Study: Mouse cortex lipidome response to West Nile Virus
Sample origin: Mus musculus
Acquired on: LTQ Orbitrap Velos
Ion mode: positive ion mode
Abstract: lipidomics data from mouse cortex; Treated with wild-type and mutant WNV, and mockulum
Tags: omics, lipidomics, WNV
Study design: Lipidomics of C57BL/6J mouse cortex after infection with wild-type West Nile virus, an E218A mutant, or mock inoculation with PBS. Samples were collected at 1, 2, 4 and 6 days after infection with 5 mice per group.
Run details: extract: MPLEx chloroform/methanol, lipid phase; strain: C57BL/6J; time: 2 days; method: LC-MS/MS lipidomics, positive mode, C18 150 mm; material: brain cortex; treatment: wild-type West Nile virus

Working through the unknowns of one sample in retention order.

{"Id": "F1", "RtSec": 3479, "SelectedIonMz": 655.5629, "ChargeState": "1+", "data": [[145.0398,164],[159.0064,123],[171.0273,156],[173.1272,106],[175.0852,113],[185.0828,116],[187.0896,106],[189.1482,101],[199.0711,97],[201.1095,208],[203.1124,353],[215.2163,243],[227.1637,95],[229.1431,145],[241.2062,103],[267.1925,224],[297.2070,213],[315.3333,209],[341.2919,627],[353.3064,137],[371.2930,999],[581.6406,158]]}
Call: The ion is C43H75O4+. This scan alone may not settle the call.

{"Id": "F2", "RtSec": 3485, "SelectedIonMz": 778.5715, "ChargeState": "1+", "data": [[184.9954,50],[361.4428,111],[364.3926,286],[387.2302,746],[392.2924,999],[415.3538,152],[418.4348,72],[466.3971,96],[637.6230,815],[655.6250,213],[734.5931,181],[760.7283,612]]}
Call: Ion formula probably C45H81NO7P+.
Peaks:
- 655.6250: C44H81NO2+•
- 364.3926: C25H50N+

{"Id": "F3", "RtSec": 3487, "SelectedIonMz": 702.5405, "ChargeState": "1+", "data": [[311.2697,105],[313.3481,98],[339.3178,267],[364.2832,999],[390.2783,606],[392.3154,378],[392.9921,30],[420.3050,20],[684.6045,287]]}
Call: Ion formula probably C39H77NO7P+. This scan alone may not settle the call.
Peaks:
- 392.3154: C24H42NO3+
- 364.2832: C22H38NO3+

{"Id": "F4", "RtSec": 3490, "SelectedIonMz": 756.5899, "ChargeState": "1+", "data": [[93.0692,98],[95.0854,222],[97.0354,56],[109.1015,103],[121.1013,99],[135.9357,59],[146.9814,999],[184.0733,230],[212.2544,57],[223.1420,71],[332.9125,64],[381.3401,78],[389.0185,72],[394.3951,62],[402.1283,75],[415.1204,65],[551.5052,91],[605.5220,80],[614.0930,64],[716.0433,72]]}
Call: Ion formula probably C43H83NO7P+. This scan alone may not settle the call. Some main peaks are unassigned, so the spectrum may be mixed.

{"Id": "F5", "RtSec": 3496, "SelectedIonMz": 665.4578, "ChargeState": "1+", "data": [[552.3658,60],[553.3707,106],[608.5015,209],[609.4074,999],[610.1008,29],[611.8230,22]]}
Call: [M+H]+ of C42H63O4P; best candidate, uncertain: Tris(2,4-di-tert-butylphenyl)phosphate, CC(C)(C)c1ccc(OP(=O)(Oc2ccc(C(C)(C)C)cc2C(C)(C)C)Oc2ccc(C(C)(C)C)cc2C(C)(C)C)c(C(C)(C)C)c1. The selected precursor is its M+2 isotope peak.

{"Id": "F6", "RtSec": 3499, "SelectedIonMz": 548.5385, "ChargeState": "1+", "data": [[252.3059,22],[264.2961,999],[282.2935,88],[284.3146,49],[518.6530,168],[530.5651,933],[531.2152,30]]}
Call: The ion is C36H70NO2+. This scan alone may not settle the call. Some main peaks are unassigned, so the spectrum may be mixed.

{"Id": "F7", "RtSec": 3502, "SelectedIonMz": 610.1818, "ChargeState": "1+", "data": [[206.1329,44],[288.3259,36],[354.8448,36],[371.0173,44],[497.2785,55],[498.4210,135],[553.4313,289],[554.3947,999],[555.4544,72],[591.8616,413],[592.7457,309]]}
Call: Likely siloxane background ion. This scan alone may not settle the call.

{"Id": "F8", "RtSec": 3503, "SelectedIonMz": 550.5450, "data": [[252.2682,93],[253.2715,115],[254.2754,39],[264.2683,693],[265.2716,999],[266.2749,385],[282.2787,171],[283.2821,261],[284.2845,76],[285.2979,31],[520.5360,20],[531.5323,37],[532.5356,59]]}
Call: The ion is C36H70NO2+. The selected precursor is its M+2 isotope peak.

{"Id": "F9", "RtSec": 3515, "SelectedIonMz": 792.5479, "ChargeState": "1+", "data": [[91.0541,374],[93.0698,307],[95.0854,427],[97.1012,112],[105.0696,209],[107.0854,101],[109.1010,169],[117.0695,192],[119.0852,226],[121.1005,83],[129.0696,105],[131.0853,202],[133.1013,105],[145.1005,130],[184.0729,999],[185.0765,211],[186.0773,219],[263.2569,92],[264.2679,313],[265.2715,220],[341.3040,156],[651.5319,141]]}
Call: The ion is C45H79NO8P+. Likely class: Glycerophospholipids. This scan alone may not settle the call.
Peaks:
- 341.3040: C21H41O3+
- 264.2679: C18H34N+
- 184.0729: C5H15NO4P+
- 145.1005: C11H13+
- 133.1013: C10H13+
- 131.0853: C10H11+
- 129.0696: C10H9+
- 121.1005: C9H13+
- 119.0852: C9H11+
- 117.0695: C9H9+
- 109.1010: C8H13+
- 107.0854: C8H11+
- 105.0696: C8H9+
- 97.1012: C7H13+
- 95.0854: C7H11+
- 93.0698: C7H9+
- 91.0541: C7H7+

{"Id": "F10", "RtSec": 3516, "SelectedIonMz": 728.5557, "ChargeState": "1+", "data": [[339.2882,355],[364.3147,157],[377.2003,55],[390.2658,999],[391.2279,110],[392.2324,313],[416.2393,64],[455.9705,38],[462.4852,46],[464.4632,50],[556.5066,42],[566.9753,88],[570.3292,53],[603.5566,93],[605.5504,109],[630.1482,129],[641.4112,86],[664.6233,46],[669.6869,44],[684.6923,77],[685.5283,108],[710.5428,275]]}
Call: Ion formula probably C41H79NO7P+.
Peaks:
- 605.5504: C39H73O4+ loss of C2H6NO3P
- 556.5066: C37H66NO2+ loss of C4H13O5P
- 339.2882: C21H39O3+

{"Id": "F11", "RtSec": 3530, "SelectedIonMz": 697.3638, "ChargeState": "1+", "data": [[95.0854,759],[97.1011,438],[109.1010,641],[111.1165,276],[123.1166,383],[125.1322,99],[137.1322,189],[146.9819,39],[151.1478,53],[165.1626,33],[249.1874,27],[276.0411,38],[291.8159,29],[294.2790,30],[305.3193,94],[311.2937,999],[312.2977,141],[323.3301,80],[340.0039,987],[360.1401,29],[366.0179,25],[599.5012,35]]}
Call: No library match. Formula: undetermined. Small ions: 151.1478 C11H19+, 137.1322 C10H17+, 125.1322 C9H17+, 123.1166 C9H15+, 111.1165 C8H15+, 109.1010 C8H13+, 97.1011 C7H13+, 95.0854 C7H11+.

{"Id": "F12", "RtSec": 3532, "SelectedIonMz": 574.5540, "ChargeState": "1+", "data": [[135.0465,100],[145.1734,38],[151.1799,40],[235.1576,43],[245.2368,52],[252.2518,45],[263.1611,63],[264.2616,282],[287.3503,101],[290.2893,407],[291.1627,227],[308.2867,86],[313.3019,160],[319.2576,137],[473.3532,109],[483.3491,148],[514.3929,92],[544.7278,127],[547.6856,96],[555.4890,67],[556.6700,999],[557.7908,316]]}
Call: The ion is C38H72NO2+. This scan alone may not settle the call. Some main peaks are unassigned, so the spectrum may be mixed.

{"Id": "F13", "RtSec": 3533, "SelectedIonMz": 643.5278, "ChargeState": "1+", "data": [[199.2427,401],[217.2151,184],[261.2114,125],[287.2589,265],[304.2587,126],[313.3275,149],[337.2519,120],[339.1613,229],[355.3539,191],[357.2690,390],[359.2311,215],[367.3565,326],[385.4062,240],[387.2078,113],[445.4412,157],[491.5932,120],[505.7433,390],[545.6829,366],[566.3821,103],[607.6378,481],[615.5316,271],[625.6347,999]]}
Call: The ion is C41H71O5+. This scan alone may not settle the call.

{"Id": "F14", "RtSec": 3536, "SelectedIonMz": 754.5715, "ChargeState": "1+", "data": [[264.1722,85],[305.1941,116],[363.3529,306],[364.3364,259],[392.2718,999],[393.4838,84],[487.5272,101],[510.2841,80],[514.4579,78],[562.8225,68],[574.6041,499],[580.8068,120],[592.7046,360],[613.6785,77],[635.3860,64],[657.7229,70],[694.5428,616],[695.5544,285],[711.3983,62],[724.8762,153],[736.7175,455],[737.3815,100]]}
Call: Ion formula probably C43H81NO7P+.

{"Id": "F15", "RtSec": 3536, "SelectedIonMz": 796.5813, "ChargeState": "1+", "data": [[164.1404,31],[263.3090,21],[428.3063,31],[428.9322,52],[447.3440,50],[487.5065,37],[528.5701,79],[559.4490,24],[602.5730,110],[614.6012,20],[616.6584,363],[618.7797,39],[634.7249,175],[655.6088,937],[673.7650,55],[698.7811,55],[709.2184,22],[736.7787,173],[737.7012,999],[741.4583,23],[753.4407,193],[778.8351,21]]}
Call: The ion is C45H83NO8P+. This scan alone may not settle the call.

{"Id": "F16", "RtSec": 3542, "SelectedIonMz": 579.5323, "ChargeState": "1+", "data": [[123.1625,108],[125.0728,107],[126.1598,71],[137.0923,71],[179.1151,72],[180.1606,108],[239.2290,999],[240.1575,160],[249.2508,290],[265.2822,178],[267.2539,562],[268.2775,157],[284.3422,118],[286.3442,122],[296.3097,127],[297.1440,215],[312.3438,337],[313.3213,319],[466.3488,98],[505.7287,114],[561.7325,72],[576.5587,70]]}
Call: The ion is C37H71O4+. This scan alone may not settle the call.

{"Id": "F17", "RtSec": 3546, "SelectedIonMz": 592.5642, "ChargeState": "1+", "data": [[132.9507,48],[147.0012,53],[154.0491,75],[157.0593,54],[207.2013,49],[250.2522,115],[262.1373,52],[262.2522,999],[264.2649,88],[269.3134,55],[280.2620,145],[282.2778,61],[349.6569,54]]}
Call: A weak lead: Cer 38:2;O2, C38H73NO3, [M+H]+.
Peaks:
- 282.2778: C18H36NO+
- 280.2620: C18H34NO+
- 262.2522: C18H32N+
- 250.2522: C17H32N+

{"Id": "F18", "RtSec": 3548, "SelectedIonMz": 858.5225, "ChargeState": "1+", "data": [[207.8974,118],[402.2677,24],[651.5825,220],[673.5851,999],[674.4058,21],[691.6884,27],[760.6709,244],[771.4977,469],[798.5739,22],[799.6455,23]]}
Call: The ion is C46H78NNaO10P+. This scan alone may not settle the call.

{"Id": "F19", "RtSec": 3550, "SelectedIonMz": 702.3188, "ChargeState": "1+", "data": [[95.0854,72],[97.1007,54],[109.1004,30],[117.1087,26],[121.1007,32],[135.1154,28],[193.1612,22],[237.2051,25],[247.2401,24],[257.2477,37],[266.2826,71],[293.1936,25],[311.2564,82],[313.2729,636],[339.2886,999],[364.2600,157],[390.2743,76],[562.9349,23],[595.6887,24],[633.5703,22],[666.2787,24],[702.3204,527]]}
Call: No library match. Formula: undetermined. Small ions: 97.1007 C7H13+, 95.0854 C7H11+.

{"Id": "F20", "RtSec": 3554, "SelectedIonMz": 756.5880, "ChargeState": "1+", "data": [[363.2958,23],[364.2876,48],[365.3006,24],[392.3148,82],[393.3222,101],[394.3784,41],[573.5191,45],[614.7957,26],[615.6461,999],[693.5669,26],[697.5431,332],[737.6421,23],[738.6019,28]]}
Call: Ion formula probably C43H83NO7P+. Some main peaks are unassigned, so the spectrum may be mixed.

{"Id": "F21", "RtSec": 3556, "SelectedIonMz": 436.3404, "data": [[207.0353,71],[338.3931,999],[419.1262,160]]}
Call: Ion formula probably C26H46NO4+. Some main peaks are unassigned, so the spectrum may be mixed.

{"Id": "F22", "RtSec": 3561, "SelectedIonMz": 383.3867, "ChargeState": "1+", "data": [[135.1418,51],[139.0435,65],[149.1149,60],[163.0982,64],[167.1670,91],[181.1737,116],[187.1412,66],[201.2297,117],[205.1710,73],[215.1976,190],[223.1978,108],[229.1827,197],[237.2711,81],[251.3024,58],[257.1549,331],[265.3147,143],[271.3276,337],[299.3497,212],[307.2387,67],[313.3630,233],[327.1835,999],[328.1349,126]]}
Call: Ion formula probably C25H51O2+. This scan alone may not settle the call. Some main peaks are unassigned, so the spectrum may be mixed.
